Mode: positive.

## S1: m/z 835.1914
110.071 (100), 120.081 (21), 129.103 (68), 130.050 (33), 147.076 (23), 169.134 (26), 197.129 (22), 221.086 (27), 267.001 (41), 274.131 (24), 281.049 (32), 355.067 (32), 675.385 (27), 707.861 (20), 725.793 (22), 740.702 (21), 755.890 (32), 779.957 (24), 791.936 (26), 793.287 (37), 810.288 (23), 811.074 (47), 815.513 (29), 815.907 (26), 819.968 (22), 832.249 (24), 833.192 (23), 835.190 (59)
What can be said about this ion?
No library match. No confident formula. Small ions: 147.076 C5H11N2O3+, 130.050 C5H8NO3+, 120.081 C8H10N+. The spectrum may be mixed. Retention time: 14.0 min. Collision energy 15.

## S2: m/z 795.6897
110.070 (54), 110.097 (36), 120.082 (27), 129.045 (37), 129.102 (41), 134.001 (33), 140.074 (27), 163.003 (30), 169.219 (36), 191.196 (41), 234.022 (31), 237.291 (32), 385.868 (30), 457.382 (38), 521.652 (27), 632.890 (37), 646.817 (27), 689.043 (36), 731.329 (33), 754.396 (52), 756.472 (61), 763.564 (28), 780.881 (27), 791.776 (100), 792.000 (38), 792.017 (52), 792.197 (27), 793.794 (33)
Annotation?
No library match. No confident formula. Small ions: 129.045 C8H5N2+, 120.082 C8H10N+, 110.097 C7H12N+. The spectrum may be mixed. Retention time: 14.5 min. Collision energy 15.

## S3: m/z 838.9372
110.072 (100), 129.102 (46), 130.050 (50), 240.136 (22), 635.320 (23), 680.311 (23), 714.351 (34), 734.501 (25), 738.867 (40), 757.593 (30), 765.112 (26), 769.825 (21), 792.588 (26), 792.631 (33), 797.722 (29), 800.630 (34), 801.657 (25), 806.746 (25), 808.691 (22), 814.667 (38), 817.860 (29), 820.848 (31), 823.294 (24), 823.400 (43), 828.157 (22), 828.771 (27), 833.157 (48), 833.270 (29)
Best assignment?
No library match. No confident formula. Small ions: 130.050 C5H8NO3+. The spectrum may be mixed. Retention time: 13.9 min. Collision energy 15.

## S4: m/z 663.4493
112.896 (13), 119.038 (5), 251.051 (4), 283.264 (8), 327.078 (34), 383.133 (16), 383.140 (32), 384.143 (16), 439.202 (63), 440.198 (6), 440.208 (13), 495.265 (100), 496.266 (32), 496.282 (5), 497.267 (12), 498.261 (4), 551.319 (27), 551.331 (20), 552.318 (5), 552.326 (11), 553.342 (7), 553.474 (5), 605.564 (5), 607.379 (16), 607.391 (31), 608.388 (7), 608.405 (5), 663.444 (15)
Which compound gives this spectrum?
Likely Tris(2,4-di-tert-butylphenyl)phosphate, CC(C)(C)c1ccc(OP(=O)(Oc2ccc(C(C)(C)C)cc2C(C)(C)C)Oc2ccc(C(C)(C)C)cc2C(C)(C)C)c(C(C)(C)C)c1 or a close isomer (C42H63O4P, [M+H]+). Estimated probability 0.71. Retention time: 20.2 min. Collision energy 15.
Peaks:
  327.078: C18H16O4P+
  383.140: C22H24O4P+
  439.202: C26H32O4P+
  495.265: C30H40O4P+
  551.331: C34H48O4P+
  553.342: C34H50O4P+
  553.474: C41H61+
  607.391: C38H56O4P+ (C4H8 lost)
Chance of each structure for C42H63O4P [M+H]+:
  40% Tris(2,4-di-tert-butylphenyl)phosphate, CC(C)(C)c1ccc(OP(=O)(Oc2ccc(C(C)(C)C)cc2C(C)(C)C)Oc2ccc(C(C)(C)C)cc2C(C)(C)C)c(C(C)(C)C)c1
  60% something else

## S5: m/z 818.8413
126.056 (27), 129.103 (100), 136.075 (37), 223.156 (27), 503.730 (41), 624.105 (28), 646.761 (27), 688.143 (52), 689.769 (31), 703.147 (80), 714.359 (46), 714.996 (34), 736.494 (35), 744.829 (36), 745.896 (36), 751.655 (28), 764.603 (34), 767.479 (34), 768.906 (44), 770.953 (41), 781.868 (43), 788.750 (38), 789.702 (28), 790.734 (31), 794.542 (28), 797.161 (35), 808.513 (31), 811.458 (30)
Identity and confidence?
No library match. No confident formula. Small ions: 129.103 C6H13N2O+, 126.056 C6H8NO2+. The spectrum may be mixed. Retention time: 15.0 min. Collision energy 15.

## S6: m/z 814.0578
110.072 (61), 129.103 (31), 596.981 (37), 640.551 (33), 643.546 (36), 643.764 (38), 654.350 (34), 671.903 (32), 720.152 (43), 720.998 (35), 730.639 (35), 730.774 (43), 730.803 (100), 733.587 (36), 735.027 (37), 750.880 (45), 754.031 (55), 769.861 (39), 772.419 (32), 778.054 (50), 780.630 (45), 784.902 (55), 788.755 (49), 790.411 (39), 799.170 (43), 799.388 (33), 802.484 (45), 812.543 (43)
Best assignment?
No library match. No confident formula. Small ions: 129.103 C6H13N2O+. The spectrum may be mixed. Retention time: 13.7 min. Collision energy 15.

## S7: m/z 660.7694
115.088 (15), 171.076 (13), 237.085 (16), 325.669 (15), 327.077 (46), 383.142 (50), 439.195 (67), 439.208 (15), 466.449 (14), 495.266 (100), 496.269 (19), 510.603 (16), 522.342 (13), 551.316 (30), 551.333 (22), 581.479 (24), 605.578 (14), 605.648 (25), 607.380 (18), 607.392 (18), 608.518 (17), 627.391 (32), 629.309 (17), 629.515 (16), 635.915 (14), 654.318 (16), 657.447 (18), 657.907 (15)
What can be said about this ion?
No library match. No confident formula. Small ions: 171.076 C7H11N2O3+, 115.088 C5H11N2O+. The spectrum may be mixed. Retention time: 15.2 min. Collision energy 15.

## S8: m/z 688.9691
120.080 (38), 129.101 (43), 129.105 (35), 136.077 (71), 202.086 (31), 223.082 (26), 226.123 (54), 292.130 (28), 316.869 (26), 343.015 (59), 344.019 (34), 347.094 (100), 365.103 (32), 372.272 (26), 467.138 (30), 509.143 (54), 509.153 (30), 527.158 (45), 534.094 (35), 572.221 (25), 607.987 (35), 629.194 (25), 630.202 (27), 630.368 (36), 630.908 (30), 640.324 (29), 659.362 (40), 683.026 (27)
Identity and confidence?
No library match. No confident formula. Small ions: 136.077 C8H10NO+. The spectrum may be mixed. Retention time: 13.4 min. Collision energy 15.

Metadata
Mass spectrometer: Waters SYNAPT G2-S
